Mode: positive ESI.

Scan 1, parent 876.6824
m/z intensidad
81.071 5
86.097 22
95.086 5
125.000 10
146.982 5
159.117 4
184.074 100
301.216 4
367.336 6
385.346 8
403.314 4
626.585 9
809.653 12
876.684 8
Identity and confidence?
Likely the lipid PC O-44:6 (C52H94NO7P, [M+H]+). Observed at 845 s.
Fragment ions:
  876.684 precursor
  385.346 C27H45O+
  367.336 C27H43+
  301.216 C20H29O2+
  125.000 C2H6O4P+
  95.086 C7H11+
  86.097 C5H12N+
  81.071 C6H9+

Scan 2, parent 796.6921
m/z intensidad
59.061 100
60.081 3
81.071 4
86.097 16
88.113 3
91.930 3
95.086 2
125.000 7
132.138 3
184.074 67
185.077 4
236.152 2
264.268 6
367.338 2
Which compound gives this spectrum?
Low-mass fragments fit 86.097 C5H12N+, 59.061 C2H7N2+. Observed at 848 s.

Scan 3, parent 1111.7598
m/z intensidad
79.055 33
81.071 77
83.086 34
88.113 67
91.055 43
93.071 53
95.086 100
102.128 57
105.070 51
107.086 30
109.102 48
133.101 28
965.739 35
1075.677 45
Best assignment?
Low-mass fragments fit 133.101 C10H13+, 109.102 C8H13+, 107.086 C8H11+, 105.070 C8H9+, 102.128 C6H16N+, 95.086 C7H11+, 93.071 C7H9+, 91.055 C7H7+, 88.113 C5H14N+, 83.086 C6H11+, 81.071 C6H9+, 79.055 C6H7+. Observed at 855 s.

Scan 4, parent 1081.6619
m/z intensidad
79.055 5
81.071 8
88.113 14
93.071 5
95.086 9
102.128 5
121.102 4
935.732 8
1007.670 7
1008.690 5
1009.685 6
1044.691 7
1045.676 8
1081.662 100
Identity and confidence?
Precursor loses C2H2O3 to 1007.670. Low-mass fragments fit 121.102 C9H13+, 102.128 C6H16N+, 95.086 C7H11+, 93.071 C7H9+, 88.113 C5H14N+, 81.071 C6H9+, 79.055 C6H7+. Observed at 856 s.

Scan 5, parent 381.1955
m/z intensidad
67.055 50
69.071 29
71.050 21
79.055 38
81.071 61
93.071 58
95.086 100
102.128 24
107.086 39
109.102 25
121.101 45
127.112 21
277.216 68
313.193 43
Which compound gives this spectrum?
Tentative formulas, best first: C18H29N4O3S+ 0.17. Low-mass fragments fit 121.101 C9H13+, 109.102 C8H13+, 107.086 C8H11+, 102.128 C6H16N+, 95.086 C7H11+, 93.071 C7H9+, 81.071 C6H9+, 79.055 C6H7+, 69.071 C5H9+, 67.055 C5H7+. Observed at 859 s.

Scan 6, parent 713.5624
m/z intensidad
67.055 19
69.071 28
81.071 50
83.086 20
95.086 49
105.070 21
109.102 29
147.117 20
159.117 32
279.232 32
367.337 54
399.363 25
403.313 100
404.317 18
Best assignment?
Low-mass fragments fit 147.117 C11H15+, 109.102 C8H13+, 105.070 C8H9+, 95.086 C7H11+, 83.086 C6H11+, 81.071 C6H9+, 69.071 C5H9+, 67.055 C5H7+. Observed at 869 s.

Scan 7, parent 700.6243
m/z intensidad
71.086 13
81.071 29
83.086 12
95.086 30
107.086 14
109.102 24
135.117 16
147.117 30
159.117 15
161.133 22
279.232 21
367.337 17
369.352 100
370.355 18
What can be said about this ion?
Likely formula C45H78O4 ([M+NH4]+, ion C45H82NO4+). Observed at 880 s.
Fragment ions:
  369.352 C27H45+
  367.337 C27H43+
  279.232 C18H31O2+
  161.133 C12H17+
  159.117 C12H15+
  147.117 C11H15+
  135.117 C10H15+
  109.102 C8H13+
  107.086 C8H11+
  95.086 C7H11+
  83.086 C6H11+
  81.071 C6H9+
  71.086 C5H11+

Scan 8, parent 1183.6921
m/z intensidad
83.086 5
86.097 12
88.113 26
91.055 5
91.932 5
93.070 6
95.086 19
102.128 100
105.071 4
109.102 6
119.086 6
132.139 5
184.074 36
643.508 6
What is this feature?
Low-mass fragments fit 132.139 C7H18NO+, 119.086 C9H11+, 109.102 C8H13+, 102.128 C6H16N+, 95.086 C7H11+, 93.070 C7H9+, 88.113 C5H14N+, 86.097 C5H12N+. Observed at 880 s.

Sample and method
Organism: Homo sapiens
Acquired on: Q-Exactive
Preparation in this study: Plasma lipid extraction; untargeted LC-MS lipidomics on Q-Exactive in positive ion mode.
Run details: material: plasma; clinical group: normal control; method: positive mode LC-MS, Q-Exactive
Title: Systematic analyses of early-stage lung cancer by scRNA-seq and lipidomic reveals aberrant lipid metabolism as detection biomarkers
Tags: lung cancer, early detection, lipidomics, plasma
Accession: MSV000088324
